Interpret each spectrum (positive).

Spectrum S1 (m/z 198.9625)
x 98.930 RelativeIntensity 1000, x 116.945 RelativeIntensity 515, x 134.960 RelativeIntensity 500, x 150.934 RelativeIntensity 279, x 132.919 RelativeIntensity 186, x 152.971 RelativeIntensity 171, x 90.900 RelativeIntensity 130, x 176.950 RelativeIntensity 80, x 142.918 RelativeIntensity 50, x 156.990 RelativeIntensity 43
Likely inorganic or metal-containing ion. Observed at 4.1 min.

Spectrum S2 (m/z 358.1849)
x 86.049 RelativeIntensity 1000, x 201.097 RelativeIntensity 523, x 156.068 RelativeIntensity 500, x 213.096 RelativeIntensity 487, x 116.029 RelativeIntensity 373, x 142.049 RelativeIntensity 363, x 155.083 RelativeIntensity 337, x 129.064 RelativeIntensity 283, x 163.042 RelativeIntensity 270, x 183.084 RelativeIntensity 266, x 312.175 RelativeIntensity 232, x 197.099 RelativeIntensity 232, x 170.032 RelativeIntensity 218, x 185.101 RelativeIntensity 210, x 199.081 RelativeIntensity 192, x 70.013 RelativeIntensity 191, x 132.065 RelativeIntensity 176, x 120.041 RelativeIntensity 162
Low-mass fragments fit 132.065 C5H10NO3+. Observed at 2.8 min.

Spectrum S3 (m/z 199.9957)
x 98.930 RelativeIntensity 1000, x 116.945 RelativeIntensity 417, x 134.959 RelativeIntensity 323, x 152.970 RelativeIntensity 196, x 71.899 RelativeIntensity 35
Likely inorganic or metal-containing ion. Observed at 4.0 min.

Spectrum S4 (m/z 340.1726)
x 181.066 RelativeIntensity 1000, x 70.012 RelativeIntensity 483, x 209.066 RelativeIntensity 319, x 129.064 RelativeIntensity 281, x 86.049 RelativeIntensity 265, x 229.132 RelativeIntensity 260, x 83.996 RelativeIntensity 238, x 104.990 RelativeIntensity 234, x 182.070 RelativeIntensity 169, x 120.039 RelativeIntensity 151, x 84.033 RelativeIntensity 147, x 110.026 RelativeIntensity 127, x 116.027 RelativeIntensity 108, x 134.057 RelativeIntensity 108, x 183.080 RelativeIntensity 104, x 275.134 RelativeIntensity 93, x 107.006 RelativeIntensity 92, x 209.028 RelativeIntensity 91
No annotation. Observed at 2.7 min.

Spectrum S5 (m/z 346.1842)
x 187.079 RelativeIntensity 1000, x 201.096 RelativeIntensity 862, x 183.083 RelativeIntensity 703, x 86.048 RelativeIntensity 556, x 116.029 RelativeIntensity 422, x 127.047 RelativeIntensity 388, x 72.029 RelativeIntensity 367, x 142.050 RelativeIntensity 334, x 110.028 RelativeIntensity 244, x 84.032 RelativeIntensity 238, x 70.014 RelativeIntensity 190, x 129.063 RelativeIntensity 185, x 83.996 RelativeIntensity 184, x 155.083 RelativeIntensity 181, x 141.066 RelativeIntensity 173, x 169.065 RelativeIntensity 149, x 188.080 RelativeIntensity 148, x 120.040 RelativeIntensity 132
Low-mass fragments fit 142.050 C6H8NO3+. Observed at 2.5 min.

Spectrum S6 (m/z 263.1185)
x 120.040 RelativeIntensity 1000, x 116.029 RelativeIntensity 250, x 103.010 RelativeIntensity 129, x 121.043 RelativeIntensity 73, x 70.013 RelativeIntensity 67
Tentative formulas, best first: C9H19N4O3S+ 0.10. Observed at 2.5 min.

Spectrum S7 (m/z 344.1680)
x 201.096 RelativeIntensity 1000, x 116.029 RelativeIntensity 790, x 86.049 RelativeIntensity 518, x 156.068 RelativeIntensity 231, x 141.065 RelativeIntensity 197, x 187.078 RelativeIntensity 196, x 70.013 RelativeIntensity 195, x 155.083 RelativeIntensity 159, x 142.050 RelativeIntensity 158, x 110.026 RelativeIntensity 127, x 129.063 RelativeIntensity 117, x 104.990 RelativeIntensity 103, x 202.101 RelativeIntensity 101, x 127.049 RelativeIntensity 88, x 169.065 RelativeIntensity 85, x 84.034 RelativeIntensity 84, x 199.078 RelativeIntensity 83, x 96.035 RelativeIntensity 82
Low-mass fragments fit 142.050 C6H8NO3+. Observed at 2.4 min.

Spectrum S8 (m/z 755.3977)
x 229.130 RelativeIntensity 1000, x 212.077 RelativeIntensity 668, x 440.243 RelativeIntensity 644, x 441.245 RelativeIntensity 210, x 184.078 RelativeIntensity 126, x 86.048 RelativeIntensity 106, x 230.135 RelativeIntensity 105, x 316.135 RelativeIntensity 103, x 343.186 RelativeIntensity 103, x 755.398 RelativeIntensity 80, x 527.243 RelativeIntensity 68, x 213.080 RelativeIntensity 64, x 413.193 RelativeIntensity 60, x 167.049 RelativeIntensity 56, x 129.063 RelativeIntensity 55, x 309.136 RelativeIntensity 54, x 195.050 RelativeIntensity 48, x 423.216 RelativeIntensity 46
Unassigned. Observed at 3.0 min.

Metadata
Source: Xenorhabdus hominickii
Mass spectrometer: impact HD
Sample: medium: DSMZ medium 1; extract: water; strain: DSM 17903; setting: growth temperature 28 C
Dataset: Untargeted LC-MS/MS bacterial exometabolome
Keywords: Natural products
Accession: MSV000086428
